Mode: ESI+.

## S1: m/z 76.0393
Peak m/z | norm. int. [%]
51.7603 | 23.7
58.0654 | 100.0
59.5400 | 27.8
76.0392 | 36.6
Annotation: Best ion formula, uncertain: C2H6NO2+. This scan alone may not settle the call. Much of the strong signal is not assigned to this ion. It comes off at 685 s. Collision energy 40.

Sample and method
Organism: Mus musculus
MS platform: Thermo Q Exactive Plus Orbitrap
Preparation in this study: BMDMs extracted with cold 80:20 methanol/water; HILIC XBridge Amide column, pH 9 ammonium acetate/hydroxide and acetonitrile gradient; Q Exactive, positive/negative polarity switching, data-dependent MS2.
Material: bone marrow-derived macrophages
Genotype: wild type
Treatment: untreated
Sample: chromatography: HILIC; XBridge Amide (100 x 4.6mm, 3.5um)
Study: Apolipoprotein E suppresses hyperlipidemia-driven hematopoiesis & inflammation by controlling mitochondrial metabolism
